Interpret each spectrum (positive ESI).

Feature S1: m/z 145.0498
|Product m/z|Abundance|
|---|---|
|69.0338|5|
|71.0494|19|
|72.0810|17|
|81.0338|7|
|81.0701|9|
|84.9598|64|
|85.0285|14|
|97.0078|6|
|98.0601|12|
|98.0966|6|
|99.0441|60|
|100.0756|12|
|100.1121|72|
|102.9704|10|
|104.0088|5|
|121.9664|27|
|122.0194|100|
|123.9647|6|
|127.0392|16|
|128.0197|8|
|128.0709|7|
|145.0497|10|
Composition C6H9O4+; not identified further. Some main peaks are unassigned, so the spectrum may be mixed. Observed at 1.8 min.

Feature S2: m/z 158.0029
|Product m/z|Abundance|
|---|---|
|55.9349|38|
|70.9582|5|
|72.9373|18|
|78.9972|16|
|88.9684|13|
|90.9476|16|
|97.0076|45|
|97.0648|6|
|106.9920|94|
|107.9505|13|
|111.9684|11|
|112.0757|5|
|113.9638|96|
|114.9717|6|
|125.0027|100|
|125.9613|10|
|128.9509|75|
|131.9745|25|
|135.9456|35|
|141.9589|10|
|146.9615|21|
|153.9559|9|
Reads as iron adduct ion (FeC5H10O2+). A better scan would help confirm this. Observed at 1.8 min.

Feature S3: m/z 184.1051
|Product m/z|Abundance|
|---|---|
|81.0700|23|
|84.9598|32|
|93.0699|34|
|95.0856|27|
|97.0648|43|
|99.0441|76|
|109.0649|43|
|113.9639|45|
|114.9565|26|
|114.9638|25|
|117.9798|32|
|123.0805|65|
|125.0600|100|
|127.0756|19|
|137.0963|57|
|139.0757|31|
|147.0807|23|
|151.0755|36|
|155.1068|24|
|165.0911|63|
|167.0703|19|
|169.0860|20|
Composition C10H15O3+; not identified further. The selected precursor is its M+1 isotope peak. Observed at 1.8 min.

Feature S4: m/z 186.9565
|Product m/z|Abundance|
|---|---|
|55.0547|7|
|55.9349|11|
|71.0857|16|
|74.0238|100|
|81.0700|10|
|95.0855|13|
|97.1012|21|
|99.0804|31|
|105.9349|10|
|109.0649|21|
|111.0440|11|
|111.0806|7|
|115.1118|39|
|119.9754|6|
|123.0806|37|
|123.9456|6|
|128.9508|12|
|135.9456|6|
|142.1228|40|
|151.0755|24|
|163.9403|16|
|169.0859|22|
Likely inorganic or metal-containing ion. A better scan would help confirm this. Observed at 1.9 min.

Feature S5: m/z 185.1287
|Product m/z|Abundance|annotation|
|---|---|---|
|55.0547|14|C4H7+|
|55.9349|18||
|69.0701|13|C5H9+|
|81.0700|15|C6H9+|
|83.0856|31|C6H11+|
|84.9598|32||
|95.0854|12|C7H11+ (C2H6N2O2 lost)|
|105.9349|15||
|109.0649|42|C7H9O+ (C2H8N2O lost)|
|111.0441|17|C6H7O2+ (C3H10N2 lost)|
|114.9564|18||
|116.9721|16||
|117.9799|31||
|123.0805|38|C8H11O+ (CH6N2O lost)|
|125.0599|14|C7H9O2+ (C2H8N2 lost)|
|126.0915|100|C7H12NO+ (C2H5NO lost)|
|128.9507|14||
|139.0759|15|C8H11O2+ (CH6N2 lost)|
|151.0755|35||
|163.9402|28||
|169.0861|23||
|185.1288|36|C9H17N2O2+ precursor|
Ion C9H17N2O2+, likely [M+H]+ of C9H16N2O2; structure open. Observed at 1.9 min.

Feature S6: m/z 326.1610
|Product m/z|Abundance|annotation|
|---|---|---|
|70.0655|6|C4H8N+|
|72.0810|4|C4H10N+|
|86.0963|6|C5H12N+|
|89.0597|15||
|107.0492|22|C7H7O+|
|108.0522|5||
|116.0708|6|C5H10NO2+|
|133.0862|12||
|148.0621|9|C6H6N5+|
|182.9002|4||
|189.0315|4||
|216.9898|4||
|220.1192|100|C10H14N5O+|
|221.1230|10||
|233.0120|21||
|261.0074|22||
|283.1749|9||
|309.0107|17||
|326.1610|74|C17H20N5O2+ precursor|
Best ion formula, uncertain: C17H20N5O2+. Observed at 1.9 min.
Structure candidates for C17H19N5O2 [M+H]+, most likely first: 4-[[[9-(oxan-2-yl)purin-6-yl]amino]methyl]phenol, Oc1ccc(CNc2ncnc3c2ncn3C2CCCCO2)cc1 0.50; none of these 0.50

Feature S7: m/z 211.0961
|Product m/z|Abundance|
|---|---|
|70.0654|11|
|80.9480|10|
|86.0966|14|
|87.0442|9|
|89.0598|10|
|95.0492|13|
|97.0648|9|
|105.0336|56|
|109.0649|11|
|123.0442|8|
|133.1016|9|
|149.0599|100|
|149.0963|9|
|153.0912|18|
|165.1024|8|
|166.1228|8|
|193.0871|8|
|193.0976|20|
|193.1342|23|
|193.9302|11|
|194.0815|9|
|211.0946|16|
Fragments with one fitting formula: 165.1024 C9H13N2O+, 153.0912 C9H13O2+, 149.0963 C10H13O+, 133.1016 C10H13+, 123.0442 C7H7O2+, 109.0649 C7H9O+, 97.0648 C6H9O+, 95.0492 C6H7O+, 89.0598 C4H9O2+, 87.0442 C4H7O2+, 70.0654 C4H8N+. Formula: undetermined. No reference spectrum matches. Observed at 1.9 min.

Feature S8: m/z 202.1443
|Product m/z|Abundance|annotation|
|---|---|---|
|71.0494|10|C4H7O+|
|81.0700|17|C6H9+|
|97.0648|15|C6H9O+|
|99.0440|10|C5H7O2+|
|109.0649|49|C7H9O+ (C3H11NO2 lost)|
|123.0804|17|C8H11O+ (C2H9NO2 lost)|
|126.0916|10|C7H12NO+ (C3H8O2 lost)|
|127.0755|16|C7H11O2+ (C3H9NO lost)|
|128.1436|14|C8H18N+ (C2H2O3 lost)|
|129.1387|12||
|132.9697|20||
|139.0756|26|C8H11O2+ (C2H9NO lost)|
|149.0961|11|C10H13O+ (2 H2O + NH3 lost)|
|156.1382|19|C9H18NO+ (CH2O2 lost)|
|166.1227|33|C10H16NO+ (2 H2O lost)|
|167.0703|20||
|167.1258|11||
|169.0859|32||
|178.9755|10||
|184.1333|100|C10H18NO2+ (H2O lost)|
|187.0969|11||
|202.1440|14|C10H20NO3+ precursor|
Ion C10H20NO3+, likely [M+H]+ of C10H19NO3; structure open. Observed at 1.9 min.
